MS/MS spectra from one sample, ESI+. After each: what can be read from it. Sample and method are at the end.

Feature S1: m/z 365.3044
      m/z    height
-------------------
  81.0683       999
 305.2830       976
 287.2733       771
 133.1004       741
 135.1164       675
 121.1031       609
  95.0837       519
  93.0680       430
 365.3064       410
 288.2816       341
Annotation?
Ion formula C23H41O3+; adduct and structure open. Retention time: 7.3 min.

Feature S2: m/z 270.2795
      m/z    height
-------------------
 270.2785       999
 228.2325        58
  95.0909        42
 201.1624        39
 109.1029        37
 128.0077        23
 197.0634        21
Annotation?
Tentative composition C17H36NO+. Retention time: 7.3 min.

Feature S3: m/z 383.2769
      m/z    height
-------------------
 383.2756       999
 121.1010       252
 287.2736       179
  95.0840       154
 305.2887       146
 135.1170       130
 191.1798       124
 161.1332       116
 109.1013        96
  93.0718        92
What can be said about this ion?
Fragments with one fitting formula: 121.1010 C9H13+, 109.1013 C8H13+. No formula scored well. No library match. Retention time: 7.3 min.

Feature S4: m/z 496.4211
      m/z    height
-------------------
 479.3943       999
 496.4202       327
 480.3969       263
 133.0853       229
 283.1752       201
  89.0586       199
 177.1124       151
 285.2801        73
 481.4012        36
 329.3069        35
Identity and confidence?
[M+NH4]+ of C26H54O7; a weak lead is 3,6,9,12,15,18-Hexaoxadotriacontan-1-ol, CCCCCCCCCCCCCCOCCOCCOCCOCCOCCOCCO or something close to it. Class: Organooxygen compounds. Retention time: 7.3 min.
Annotated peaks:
m/z 496.4202 precursor
m/z 479.3943 C26H55O7+ (loss of NH3)
m/z 283.1752 C12H27O7+
Chance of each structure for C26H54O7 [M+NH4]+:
0.67 3,6,9,12,15,18-Hexaoxadotriacontan-1-ol, CCCCCCCCCCCCCCOCCOCCOCCOCCOCCOCCO
0.33 other

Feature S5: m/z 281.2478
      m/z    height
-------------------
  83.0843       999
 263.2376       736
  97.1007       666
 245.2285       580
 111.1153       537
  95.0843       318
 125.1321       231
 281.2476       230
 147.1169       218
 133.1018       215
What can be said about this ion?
Ion formula C18H33O2+; adduct and structure open. A better scan would help confirm this. Retention time: 7.3 min.
Annotated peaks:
m/z 281.2476 precursor
m/z 147.1169 C11H15+
m/z 125.1321 C9H17+
m/z 97.1007 C7H13+
m/z 95.0843 C7H11+
m/z 83.0843 C6H11+

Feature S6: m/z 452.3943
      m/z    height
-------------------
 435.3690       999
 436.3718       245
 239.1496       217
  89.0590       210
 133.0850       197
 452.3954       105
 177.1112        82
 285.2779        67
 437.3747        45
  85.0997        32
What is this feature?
Ion formula C24H54NO6+; adduct and structure open. This ion alone may not settle the call. Retention time: 7.3 min.

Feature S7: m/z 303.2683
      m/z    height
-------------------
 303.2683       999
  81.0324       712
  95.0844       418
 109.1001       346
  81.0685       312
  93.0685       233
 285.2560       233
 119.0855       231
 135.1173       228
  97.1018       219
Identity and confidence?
Ion formula C21H35O+; adduct and structure open. A better scan would help confirm this. Retention time: 7.3 min.
Annotated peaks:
m/z 303.2683 precursor
m/z 285.2560 C21H33+ (loss of H2O)
m/z 135.1173 C10H15+
m/z 119.0855 C9H11+
m/z 109.1001 C8H13+
m/z 97.1018 C7H13+
m/z 95.0844 C7H11+
m/z 81.0324 C5H5O+
Chance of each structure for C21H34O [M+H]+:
0.13 CCC1CCC2C3CCC4=CCCCC4(C)C3C(O)CC12C
0.08 CC12CCC(O)CC1=CCC1C2CCC2(C)C1CCC2(C)C
0.05 CCC1CCC2C3CCC4CC(=O)CCC4(C)C3CCC12C
0.74 other

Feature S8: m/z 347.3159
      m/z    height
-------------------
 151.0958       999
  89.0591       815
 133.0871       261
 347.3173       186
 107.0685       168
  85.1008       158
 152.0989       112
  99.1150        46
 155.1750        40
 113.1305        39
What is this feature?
[M+H]+ of C20H42O4; a weak lead is 2-[2-(2-tetradecoxyethoxy)ethoxy]ethanol, CCCCCCCCCCCCCCOCCOCCOCCO or something close to it. Class: Organooxygen compounds. A better scan would help confirm this. Retention time: 7.3 min.
Annotated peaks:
m/z 347.3173 precursor
m/z 151.0958 C6H15O4+
m/z 85.1008 C6H13+
Chance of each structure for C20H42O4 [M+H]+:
0.58 2-[2-(2-tetradecoxyethoxy)ethoxy]ethanol, CCCCCCCCCCCCCCOCCOCCOCCO
0.42 other

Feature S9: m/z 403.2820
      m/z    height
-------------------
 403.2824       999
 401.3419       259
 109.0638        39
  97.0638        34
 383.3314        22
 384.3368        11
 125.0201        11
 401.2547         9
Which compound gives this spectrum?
Tentative composition C23H40NaO4+. This ion alone may not settle the call. Retention time: 7.4 min.

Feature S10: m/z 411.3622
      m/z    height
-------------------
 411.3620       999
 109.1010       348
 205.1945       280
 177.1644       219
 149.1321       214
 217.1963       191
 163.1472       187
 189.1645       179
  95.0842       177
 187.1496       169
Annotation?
Ion formula C29H47O+; adduct and structure open. Retention time: 7.4 min.

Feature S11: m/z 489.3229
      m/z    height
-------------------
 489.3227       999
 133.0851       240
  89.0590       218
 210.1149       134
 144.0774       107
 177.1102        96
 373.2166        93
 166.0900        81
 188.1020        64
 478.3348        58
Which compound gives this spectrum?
Fragments with one fitting formula: 133.0851 C6H13O3+, 89.0590 C4H9O2+. No formula scored well. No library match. Retention time: 7.4 min.

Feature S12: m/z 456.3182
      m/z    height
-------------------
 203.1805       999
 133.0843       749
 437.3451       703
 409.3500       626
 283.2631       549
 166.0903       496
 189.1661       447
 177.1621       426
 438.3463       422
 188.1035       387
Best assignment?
Tentative composition C22H42N5O5+. This spectrum alone may not be enough to confirm it. Retention time: 7.4 min.

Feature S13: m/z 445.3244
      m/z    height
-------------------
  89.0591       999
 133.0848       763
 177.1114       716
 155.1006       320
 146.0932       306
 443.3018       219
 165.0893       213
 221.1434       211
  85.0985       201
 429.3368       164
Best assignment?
Fragments with one fitting formula: 89.0591 C4H9O2+. No formula scored well. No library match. Retention time: 7.4 min.

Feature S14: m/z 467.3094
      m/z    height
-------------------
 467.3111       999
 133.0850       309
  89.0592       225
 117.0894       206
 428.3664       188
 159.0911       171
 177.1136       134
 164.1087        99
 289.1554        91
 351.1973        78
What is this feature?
Fragments with one fitting formula: 159.0911 C10H11N2+, 89.0592 C4H9O2+. No formula scored well. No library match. Retention time: 7.4 min.

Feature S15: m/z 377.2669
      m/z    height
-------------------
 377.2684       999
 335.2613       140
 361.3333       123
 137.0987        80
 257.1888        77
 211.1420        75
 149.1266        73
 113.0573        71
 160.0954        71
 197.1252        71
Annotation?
No formula scored well. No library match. Retention time: 7.4 min.

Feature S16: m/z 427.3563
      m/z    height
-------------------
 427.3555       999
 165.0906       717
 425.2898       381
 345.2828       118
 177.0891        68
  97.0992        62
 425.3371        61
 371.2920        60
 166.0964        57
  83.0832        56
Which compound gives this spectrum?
Tentative composition C29H47O2+. Class: Prenol lipids. Retention time: 7.4 min.
Annotated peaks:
m/z 427.3555 precursor
m/z 165.0906 C10H13O2+
Chance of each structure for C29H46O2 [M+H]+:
0.31 CC(C)=CCCC(C)=CCCC(C)CCCC1(C)CCc2c(C)c(O)c(C)c(C)c2O1
0.14 Cc1c(C)c2c(c(C)c1O)CCC(C)(CCCC(C)CC=CC(C)C=CCC(C)C)O2
0.55 other

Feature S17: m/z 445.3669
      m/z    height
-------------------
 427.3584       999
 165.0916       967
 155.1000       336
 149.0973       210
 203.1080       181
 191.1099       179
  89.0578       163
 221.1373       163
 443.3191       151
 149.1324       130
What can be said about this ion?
Ion formula C29H49O3+; adduct and structure open. A better scan would help confirm this. Retention time: 7.4 min.

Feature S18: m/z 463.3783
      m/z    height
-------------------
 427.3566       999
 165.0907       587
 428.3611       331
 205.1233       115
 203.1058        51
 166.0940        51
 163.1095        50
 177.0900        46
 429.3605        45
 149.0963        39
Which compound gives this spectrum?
[M+H]+ of C29H50O4; a weak lead is Cc1c(C)c2c(c(C)c1O)CCC(C)(CCCC(C)CCCC(C)(O)CCCC(C)(C)O)O2 or something close to it. Class: Prenol lipids. Retention time: 7.4 min.
Annotated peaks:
m/z 427.3566 C29H47O2+ (loss of 2 H2O)
m/z 203.1058 C13H15O2+
m/z 177.0900 C11H13O2+
m/z 165.0907 C10H13O2+
Chance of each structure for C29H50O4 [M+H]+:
0.37 Cc1c(C)c2c(c(C)c1O)CCC(C)(CCCC(C)CCCC(C)(O)CCCC(C)(C)O)O2
0.10 CC1=C(C)C(=O)C(CCC(C)(O)CCCC(C)CCCC(C)CCCC(C)(C)O)=C(C)C1=O
0.09 Cc1c(C)c2c(c(C)c1O)CCC(C)(CCCC(C)CC(O)CC(C)CCCC(C)(C)O)O2
0.04 Cc1c(C)c2c(c(C)c1O)CC(O)C(C)(CCCC(C)CCCC(C)CCCC(C)CO)O2 (in silico)
0.40 other

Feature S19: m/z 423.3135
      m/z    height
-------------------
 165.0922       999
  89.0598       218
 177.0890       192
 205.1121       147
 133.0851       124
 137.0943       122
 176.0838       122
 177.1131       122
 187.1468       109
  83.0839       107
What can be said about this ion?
Fragments with one fitting formula: 133.0851 C6H13O3+, 89.0598 C4H9O2+. No formula scored well. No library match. Retention time: 7.4 min.

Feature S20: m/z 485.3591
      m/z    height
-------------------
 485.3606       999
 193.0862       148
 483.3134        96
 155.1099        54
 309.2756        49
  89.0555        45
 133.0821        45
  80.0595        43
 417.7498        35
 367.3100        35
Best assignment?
Tentative composition C29H50NaO4+. This ion alone may not settle the call. Retention time: 7.5 min.

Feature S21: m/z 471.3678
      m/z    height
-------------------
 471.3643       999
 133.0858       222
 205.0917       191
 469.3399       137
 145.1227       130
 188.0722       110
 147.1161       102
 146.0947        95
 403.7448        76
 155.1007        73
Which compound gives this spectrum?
Tentative composition C27H51O6+. Retention time: 7.5 min.

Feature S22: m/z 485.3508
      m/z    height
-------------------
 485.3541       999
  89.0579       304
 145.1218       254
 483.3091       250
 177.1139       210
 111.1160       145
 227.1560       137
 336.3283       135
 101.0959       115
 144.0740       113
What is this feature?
Fragments with one fitting formula: 145.1218 C8H17O2+, 111.1160 C8H15+, 101.0959 C6H13O+. No formula scored well. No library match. Retention time: 7.5 min.

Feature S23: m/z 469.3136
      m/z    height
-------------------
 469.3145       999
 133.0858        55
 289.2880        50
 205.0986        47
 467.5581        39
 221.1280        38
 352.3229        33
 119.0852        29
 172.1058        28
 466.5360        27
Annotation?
Tentative composition C24H46NaO7+. This ion alone may not settle the call. Retention time: 7.5 min.

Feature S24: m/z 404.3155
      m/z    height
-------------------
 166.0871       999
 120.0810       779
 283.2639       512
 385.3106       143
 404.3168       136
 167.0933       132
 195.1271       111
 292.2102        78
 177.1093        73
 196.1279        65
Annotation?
Ion formula C25H42NO3+; adduct and structure open. A better scan would help confirm this. Retention time: 7.5 min.

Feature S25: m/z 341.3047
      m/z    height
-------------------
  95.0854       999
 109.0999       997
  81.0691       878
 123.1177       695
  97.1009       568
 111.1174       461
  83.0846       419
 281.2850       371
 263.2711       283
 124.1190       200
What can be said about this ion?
Ion formula C21H41O3+; adduct and structure open. A better scan would help confirm this. Retention time: 7.5 min.
Annotated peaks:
m/z 111.1174 C8H15+
m/z 109.0999 C8H13+
m/z 97.1009 C7H13+
m/z 95.0854 C7H11+
m/z 83.0846 C6H11+
m/z 81.0691 C6H9+

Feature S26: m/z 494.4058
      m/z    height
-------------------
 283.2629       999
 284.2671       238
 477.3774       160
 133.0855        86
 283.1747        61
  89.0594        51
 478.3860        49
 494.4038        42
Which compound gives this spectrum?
Ion formula C26H56NO7+; adduct and structure open. Some main peaks are unassigned, so the spectrum may be mixed. Retention time: 7.6 min.

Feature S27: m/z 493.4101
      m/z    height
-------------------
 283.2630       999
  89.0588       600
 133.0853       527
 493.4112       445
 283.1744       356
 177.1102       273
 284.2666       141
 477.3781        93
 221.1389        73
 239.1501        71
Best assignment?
Likely formula C27H56O7 ([M+H]+, ion C27H57O7+). Class: Organooxygen compounds. A better scan would help confirm this. Retention time: 7.6 min.
Annotated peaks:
m/z 493.4112 precursor
m/z 477.3781 C26H53O7+ (loss of CH4)
m/z 283.1744 C12H27O7+
Chance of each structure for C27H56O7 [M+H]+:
0.41 CCCCCCCCCCCCCCCOCCOCCOCCOCCOCCOCCO
0.03 CC(C)CCCC(C)CCCC(C)CCOCCOCCOCCOCCOCCOCCO
0.56 other

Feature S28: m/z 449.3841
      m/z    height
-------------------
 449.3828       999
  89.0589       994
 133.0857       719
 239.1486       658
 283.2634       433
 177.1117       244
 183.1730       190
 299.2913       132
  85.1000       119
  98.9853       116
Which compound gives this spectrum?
[M+H]+ of C25H52O6; a weak lead is CCCCCCCCCCCCCCCOCCOCCOCCOCCOCCO or something close to it. Class: Organooxygen compounds. Retention time: 7.6 min.
Annotated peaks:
m/z 449.3828 precursor
m/z 239.1486 C10H23O6+
m/z 183.1730 C12H23O+
m/z 85.1000 C6H13+
Chance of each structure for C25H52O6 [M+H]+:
0.40 CCCCCCCCCCCCCCCOCCOCCOCCOCCOCCO
0.60 other

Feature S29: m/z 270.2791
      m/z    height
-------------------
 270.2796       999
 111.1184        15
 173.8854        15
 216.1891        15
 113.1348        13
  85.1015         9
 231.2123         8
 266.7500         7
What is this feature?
Tentative composition C17H36NO+. Retention time: 7.6 min.

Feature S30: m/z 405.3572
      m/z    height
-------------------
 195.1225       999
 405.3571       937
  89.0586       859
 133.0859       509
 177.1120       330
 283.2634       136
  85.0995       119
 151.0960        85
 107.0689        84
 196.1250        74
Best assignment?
Tentative composition C23H49O5+. A better scan would help confirm this. Retention time: 7.6 min.
Annotated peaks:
m/z 405.3571 precursor
m/z 195.1225 C8H19O5+
m/z 151.0960 C6H15O4+
Chance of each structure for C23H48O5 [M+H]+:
0.29 2-[2-[2-(2-pentadecoxyethoxy)ethoxy]ethoxy]ethanol, CCCCCCCCCCCCCCCOCCOCCOCCOCCO
0.03 2-[2-[2-(2-pentadecan-8-yloxyethoxy)ethoxy]ethoxy]ethanol, CCCCCCCC(CCCCCCC)OCCOCCOCCOCCO
0.68 other

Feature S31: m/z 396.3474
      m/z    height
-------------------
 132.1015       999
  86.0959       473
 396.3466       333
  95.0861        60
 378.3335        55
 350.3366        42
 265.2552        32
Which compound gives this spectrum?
Tentatively the lipid FA 18:1 amide of leucine (C24H45NO3, [M+H]+). A better scan would help confirm this. Retention time: 7.6 min.
Annotated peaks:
m/z 396.3466 precursor
m/z 132.1015 C6H14NO2+
m/z 95.0861 C7H11+
m/z 86.0959 C5H12N+

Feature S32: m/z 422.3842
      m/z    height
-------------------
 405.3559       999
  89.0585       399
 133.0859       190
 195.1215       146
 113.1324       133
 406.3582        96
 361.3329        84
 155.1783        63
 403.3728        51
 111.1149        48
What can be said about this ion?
Tentative composition C23H52NO5+. Retention time: 7.7 min.
Annotated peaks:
m/z 405.3559 C23H49O5+ (loss of NH3)
m/z 195.1215 C8H19O5+
m/z 155.1783 C11H23+
m/z 113.1324 C8H17+
Chance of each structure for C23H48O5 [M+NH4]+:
0.38 2-[2-[2-(2-pentadecoxyethoxy)ethoxy]ethoxy]ethanol, CCCCCCCCCCCCCCCOCCOCCOCCOCCO
0.62 other

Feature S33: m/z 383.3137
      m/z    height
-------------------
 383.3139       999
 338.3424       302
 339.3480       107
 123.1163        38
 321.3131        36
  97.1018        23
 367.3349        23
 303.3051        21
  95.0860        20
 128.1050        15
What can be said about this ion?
Ion formula C21H44NaO4+; adduct and structure open. This ion alone may not settle the call. Retention time: 7.7 min.

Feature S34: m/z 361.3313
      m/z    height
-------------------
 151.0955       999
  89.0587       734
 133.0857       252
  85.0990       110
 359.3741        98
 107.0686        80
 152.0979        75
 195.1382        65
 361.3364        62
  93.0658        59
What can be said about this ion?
[M+H]+ of C21H44O4; a weak lead is 2-[2-(2-pentadecoxyethoxy)ethoxy]ethanol, CCCCCCCCCCCCCCCOCCOCCOCCO or something close to it. Class: Organooxygen compounds. A better scan would help confirm this. Retention time: 7.7 min.
Annotated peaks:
m/z 151.0955 C6H15O4+
Chance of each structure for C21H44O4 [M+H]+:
0.62 2-[2-(2-pentadecoxyethoxy)ethoxy]ethanol, CCCCCCCCCCCCCCCOCCOCCOCCO
0.38 other

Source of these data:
Species: Homo sapiens
Instrument: maXis impact HD
Study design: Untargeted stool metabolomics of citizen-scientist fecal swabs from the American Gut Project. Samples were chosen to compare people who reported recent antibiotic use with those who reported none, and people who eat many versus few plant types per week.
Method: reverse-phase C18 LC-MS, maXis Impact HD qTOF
Material: stool (fecal swab)
Extract: 90% ethanol-water
Dataset: American Gut Phase 1 - Metabolomics
